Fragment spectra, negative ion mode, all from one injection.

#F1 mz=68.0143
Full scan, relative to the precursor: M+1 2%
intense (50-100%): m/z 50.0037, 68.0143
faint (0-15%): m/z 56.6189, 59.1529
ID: Ion C3H2NO-, likely [M-H]- of C3H3NO; structure open. This scan alone may not settle the call. (p = 0.86). RT 0.4 min. Energy setting: 77.
Peak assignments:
- 68.0143 = C3H2NO- (precursor)
- 50.0037 = C3N-

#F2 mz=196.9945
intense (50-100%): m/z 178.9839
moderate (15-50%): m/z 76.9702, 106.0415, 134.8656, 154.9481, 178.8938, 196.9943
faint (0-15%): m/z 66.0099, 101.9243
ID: Reads as inorganic or metal-containing ion. This scan alone may not settle the call. (p = 0.78) The spectrum may be mixed. RT 0.4 min. Energy setting: 77.

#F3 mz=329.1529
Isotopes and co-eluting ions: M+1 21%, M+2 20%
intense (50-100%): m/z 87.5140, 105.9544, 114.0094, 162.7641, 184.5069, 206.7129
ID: Best ion formula, uncertain: C17H26ClO4-. This scan alone may not settle the call. Much of the strong signal is not assigned to this ion. RT 0.4 min. Energy setting: 77.

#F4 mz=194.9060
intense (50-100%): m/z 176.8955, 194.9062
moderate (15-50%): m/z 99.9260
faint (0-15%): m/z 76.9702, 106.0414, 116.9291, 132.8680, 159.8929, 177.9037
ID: Reads as inorganic or metal-containing ion. (p = 0.80). RT 0.4 min. Energy setting: 77.

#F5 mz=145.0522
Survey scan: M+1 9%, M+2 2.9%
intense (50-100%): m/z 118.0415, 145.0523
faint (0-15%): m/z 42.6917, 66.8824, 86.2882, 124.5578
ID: Ion C7H5N4-, likely [M-H]- of C7H6N4; structure open. This scan alone may not settle the call. (p = 0.92). RT 0.4 min. Energy setting: 77.
Peak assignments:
- 145.0523 = C7H5N4- (precursor)
- 118.0415 = C6H4N3-

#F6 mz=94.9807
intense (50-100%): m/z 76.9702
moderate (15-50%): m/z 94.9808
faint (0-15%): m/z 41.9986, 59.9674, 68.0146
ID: Composition CH3O3S-; not identified further. This scan alone may not settle the call. (p = 0.90). RT 0.4 min. Energy setting: 77.
Peak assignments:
- 94.9808 = CH3O3S- (precursor)
- 76.9702 = CHO2S-
Structure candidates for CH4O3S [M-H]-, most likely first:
- Methanesulfonic acid, CS(=O)(=O)O, p=0.23
- C=S(=O)(O)O, p=0.03
- not listed, p=0.74

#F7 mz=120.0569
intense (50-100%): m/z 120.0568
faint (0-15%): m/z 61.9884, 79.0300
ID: Composition C6H6N3-; not identified further. This scan alone may not settle the call. The spectrum may be mixed. RT 0.4 min. Energy setting: 77.

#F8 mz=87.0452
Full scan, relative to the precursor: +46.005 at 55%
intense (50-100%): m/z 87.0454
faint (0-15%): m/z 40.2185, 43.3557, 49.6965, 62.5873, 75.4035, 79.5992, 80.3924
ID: Best ion formula, uncertain: C4H7O2-. This scan alone may not settle the call. RT 0.5 min. Energy setting: 77.

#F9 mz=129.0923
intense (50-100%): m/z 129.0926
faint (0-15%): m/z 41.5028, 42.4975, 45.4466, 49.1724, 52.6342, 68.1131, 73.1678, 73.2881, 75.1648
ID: Composition C7H13O2-; not identified further. This scan alone may not settle the call. Much of the strong signal is not assigned to this ion. RT 0.5 min. Energy setting: 77.

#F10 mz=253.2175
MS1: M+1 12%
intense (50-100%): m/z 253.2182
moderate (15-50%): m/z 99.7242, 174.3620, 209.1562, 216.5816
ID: Composition C16H29O2-; not identified further. This scan alone may not settle the call. RT 0.5 min. Energy setting: 77.

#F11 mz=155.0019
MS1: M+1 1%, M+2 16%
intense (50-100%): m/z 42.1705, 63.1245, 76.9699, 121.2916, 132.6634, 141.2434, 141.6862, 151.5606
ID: Best ion formula, uncertain: C3H7O5S-. This scan alone may not settle the call. RT 0.5 min. Energy setting: 77.

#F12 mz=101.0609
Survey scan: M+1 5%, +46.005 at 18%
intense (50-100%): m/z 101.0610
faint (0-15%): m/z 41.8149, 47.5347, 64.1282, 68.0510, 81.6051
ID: Composition C5H9O2-; not identified further. This scan alone may not settle the call. RT 0.5 min. Energy setting: 77.

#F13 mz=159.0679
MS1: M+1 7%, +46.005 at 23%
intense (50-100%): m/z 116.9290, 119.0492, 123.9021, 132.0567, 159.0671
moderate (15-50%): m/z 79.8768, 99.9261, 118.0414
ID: Composition C8H7N4-; not identified further. This scan alone may not settle the call. RT 0.5 min. Energy setting: 77.

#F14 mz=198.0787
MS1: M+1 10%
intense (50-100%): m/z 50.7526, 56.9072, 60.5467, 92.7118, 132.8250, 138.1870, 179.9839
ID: Composition C10H8N5-; not identified further. This scan alone may not settle the call. Much of the strong signal is not assigned to this ion. RT 0.5 min. Energy setting: 77.

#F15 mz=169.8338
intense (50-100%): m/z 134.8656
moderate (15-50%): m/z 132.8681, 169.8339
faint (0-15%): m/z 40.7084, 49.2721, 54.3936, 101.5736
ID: Reads as inorganic or metal-containing ion. This scan alone may not settle the call. (p = 0.78). RT 0.5 min. Energy setting: 77.

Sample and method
Sample origin: Escherichia coli
Instrument: Thermo Orbitrap Exploris 240
Sample: material: bacterial cell pellet; time: 2 h; strain: clinical isolate; treatment: untreated growth control
Data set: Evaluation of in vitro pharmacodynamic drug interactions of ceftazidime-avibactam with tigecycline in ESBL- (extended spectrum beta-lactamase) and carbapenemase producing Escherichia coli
